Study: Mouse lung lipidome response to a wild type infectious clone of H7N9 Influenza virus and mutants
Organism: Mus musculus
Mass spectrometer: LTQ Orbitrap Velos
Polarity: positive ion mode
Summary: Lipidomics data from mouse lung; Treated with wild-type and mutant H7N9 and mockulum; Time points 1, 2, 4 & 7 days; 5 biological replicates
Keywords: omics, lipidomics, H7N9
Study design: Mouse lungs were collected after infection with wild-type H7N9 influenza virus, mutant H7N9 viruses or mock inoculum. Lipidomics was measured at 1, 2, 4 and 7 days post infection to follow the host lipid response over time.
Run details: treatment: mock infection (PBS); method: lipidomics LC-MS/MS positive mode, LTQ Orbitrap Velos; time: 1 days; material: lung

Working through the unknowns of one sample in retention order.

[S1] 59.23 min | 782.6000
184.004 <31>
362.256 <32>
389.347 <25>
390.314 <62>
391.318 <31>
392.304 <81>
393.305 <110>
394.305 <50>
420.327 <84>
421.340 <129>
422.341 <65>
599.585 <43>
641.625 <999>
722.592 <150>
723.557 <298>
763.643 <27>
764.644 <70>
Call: Tentative composition C45H85NO7P+. This scan alone may not settle the call.

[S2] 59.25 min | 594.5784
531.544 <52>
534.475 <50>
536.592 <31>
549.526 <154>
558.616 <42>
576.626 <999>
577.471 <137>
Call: Tentative composition C38H76NO3+. This scan alone may not settle the call. Much of the strong signal is not assigned to this ion.

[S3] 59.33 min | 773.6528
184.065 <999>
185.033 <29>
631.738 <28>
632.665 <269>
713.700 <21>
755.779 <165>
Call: Tentatively the lipid SM 39:1;O2 (C44H89N2O6P, [M+H]+). This scan alone may not settle the call. Estimated probability 0.68.
Annotated peaks: 632.665: C43H86NO+ (loss of CH4NO5P)

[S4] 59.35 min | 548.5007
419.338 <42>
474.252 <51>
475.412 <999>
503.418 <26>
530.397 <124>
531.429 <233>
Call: [M+NH4]+ of C35H62O3; probably Irganox 1076, CCCCCCCCCCCCCCCCCCOC(=O)CCc1cc(C(C)(C)C)c(O)c(C(C)(C)C)c1 or a near isomer. Likely class: Fatty Acyls. This scan alone may not settle the call. Estimated probability 0.78.
Ranked candidates for C35H62O3 [M+NH4]+: 78% Irganox 1076, CCCCCCCCCCCCCCCCCCOC(=O)CCc1cc(C(C)(C)C)c(O)c(C(C)(C)C)c1; 22% something else
Annotated peaks: 475.412: C31H55O3+ (loss of C4H11N)

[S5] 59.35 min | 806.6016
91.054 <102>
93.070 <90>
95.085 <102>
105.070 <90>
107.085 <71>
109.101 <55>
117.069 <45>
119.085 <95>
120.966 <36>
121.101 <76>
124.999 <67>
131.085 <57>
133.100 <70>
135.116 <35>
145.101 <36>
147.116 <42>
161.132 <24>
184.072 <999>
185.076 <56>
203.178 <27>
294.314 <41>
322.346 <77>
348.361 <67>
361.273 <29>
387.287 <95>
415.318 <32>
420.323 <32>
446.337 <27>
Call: Tentative composition C47H85NO7P+. Estimated probability 0.69.
Annotated peaks: 387.287: C25H39O3+; 348.361: C24H46N+; 322.346: C22H44N+; 294.314: C20H40N+; 184.072: C5H15NO4P+; 147.116: C11H15+; 133.100: C10H13+; 131.085: C10H11+; 124.999: C2H6O4P+; 121.101: C9H13+; 119.085: C9H11+; 117.069: C9H9+; 109.101: C8H13+; 107.085: C8H11+; 105.070: C8H9+; 95.085: C7H11+; 93.070: C7H9+; 91.054: C7H7+

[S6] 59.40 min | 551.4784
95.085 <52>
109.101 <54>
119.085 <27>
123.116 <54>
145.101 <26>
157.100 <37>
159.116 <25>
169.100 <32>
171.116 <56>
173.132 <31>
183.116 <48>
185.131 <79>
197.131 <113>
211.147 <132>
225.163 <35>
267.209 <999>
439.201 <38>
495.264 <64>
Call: Tentative composition C38H63O2+. Estimated probability 0.55.
Ranked candidates for C38H62O2 [M+H]+: 18% CCCCCCCCCCCCCCCCCC(=O)OCC=C(C)C=CC=C(C)C=CC1=C(C)C=CCC1(C)C (in silico); 82% something else
Annotated peaks: 267.209: C20H27+; 211.147: C16H19+; 197.131: C15H17+; 185.131: C14H17+; 183.116: C14H15+; 171.116: C13H15+; 123.116: C9H15+; 109.101: C8H13+; 95.085: C7H11+

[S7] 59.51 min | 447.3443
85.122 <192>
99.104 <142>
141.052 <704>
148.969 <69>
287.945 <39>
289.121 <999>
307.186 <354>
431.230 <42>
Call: Tentative composition C28H47O4+. This scan alone may not settle the call. Much of the strong signal is not assigned to this ion.

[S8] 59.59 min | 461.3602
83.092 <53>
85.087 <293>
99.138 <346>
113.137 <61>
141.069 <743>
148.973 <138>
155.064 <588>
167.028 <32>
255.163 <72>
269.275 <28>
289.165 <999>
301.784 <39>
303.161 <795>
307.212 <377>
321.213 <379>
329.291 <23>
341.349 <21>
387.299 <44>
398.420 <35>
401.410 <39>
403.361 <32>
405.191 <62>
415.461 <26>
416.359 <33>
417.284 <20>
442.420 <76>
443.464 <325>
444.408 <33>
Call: The ion is C29H49O4+. This scan alone may not settle the call. Much of the strong signal is not assigned to this ion.

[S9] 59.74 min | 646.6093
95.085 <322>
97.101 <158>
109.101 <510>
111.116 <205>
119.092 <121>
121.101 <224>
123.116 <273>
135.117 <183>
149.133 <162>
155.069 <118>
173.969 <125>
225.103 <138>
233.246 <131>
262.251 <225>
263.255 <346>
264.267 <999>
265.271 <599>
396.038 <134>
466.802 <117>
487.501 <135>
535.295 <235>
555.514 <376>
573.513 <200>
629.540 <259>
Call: Tentatively the lipid Cer 42:3;O2 (C42H79NO3, [M+H]+). Estimated probability 0.59.
Annotated peaks: 264.267: C18H34N+; 262.251: C18H32N+; 155.069: C8H11O3+; 149.133: C11H17+; 135.117: C10H15+; 123.116: C9H15+; 121.101: C9H13+; 111.116: C8H15+; 109.101: C8H13+; 97.101: C7H13+; 95.085: C7H11+

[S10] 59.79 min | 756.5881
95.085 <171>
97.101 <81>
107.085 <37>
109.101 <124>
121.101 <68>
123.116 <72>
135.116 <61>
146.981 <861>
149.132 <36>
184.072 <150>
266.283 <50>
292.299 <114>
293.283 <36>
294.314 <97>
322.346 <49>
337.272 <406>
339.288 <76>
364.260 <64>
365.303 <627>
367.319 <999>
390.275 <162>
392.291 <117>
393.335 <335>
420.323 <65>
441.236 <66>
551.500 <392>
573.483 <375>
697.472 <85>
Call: Tentative composition C43H83NO7P+. Estimated probability 0.69.
Annotated peaks: 573.483: C37H65O4+ (loss of C6H18NO3P); 551.500: C35H67O4+; 420.323: C22H47NO4P+; 393.335: C25H45O3+; 392.291: C20H43NO4P+; 390.275: C20H41NO4P+; 367.319: C23H43O3+; 365.303: C23H41O3+; 364.260: C18H39NO4P+; 339.288: C21H39O3+; 337.272: C21H37O3+; 322.346: C22H44N+; 294.314: C20H40N+; 292.299: C20H38N+; 266.283: C18H36N+; 184.072: C5H15NO4P+; 135.116: C10H15+; 123.116: C9H15+; 121.101: C9H13+; 109.101: C8H13+; 97.101: C7H13+; 95.085: C7H11+

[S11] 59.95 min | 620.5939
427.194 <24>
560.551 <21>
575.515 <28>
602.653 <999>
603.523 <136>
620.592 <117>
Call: Tentative composition C40H78NO3+. Another ion of the same compound would help confirm this. Much of the strong signal is not assigned to this ion.

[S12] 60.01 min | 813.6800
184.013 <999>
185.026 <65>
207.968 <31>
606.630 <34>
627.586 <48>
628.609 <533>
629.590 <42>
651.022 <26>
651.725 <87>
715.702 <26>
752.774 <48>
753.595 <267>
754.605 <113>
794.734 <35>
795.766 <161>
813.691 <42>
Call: Likely the lipid SM 42:2;O2 (C47H93N2O6P, [M+H]+). This scan alone may not settle the call. Estimated probability 0.78.
Annotated peaks: 754.605: C44H85NO6P+ (loss of C3H9N)

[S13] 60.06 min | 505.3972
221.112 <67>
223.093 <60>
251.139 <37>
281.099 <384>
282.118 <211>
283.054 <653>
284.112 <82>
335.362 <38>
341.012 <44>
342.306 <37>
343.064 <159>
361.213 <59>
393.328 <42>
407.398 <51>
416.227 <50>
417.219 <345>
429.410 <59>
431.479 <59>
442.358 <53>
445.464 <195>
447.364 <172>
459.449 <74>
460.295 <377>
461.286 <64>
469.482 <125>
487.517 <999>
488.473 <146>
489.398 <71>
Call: Reads as siloxane background ion. This scan alone may not settle the call. Estimated probability 0.93.

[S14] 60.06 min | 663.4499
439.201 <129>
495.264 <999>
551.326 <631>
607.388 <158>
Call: Likely Tris(2,4-di-tert-butylphenyl)phosphate, CC(C)(C)c1ccc(OP(=O)(Oc2ccc(C(C)(C)C)cc2C(C)(C)C)Oc2ccc(C(C)(C)C)cc2C(C)(C)C)c(C(C)(C)C)c1 (C42H63O4P, [M+H]+). Likely class: Organic phosphoric acids and derivatives. Estimated probability 0.80.
Ranked candidates for C42H63O4P [M+H]+: 80% Tris(2,4-di-tert-butylphenyl)phosphate, CC(C)(C)c1ccc(OP(=O)(Oc2ccc(C(C)(C)C)cc2C(C)(C)C)Oc2ccc(C(C)(C)C)cc2C(C)(C)C)c(C(C)(C)C)c1; 4% tris(3,5-ditert-butylphenyl) phosphate, CC(C)(C)c1cc(OP(=O)(Oc2cc(C(C)(C)C)cc(C(C)(C)C)c2)Oc2cc(C(C)(C)C)cc(C(C)(C)C)c2)cc(C(C)(C)C)c1; 16% something else
Annotated peaks: 607.388: C38H56O4P+ (loss of C4H8); 551.326: C34H48O4P+ (loss of C8H16); 495.264: C30H40O4P+ (loss of C12H24); 439.201: C26H32O4P+

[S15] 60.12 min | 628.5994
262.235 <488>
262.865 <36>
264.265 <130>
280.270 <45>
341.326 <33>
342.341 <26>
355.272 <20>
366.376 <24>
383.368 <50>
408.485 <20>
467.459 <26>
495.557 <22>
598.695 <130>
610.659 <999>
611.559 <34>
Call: The ion is C42H78NO2+. This scan alone may not settle the call. Much of the strong signal is not assigned to this ion.

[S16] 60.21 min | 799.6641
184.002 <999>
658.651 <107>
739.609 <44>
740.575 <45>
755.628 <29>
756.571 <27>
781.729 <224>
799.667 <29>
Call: The ion is C46H92N2O6P+.

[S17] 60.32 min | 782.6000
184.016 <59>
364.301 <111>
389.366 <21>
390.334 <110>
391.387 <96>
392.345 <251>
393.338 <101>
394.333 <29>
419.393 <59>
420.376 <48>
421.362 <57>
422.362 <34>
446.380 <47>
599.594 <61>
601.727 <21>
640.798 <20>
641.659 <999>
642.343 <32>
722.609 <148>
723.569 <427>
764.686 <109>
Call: Tentative composition C45H85NO7P+.

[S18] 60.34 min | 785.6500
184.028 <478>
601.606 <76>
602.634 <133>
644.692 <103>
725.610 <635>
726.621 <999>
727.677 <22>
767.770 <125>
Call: Tentative composition C45H90N2O6P+. This scan alone may not settle the call.

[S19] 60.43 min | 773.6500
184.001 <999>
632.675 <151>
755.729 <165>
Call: Tentative composition C44H90N2O6P+. This scan alone may not settle the call.
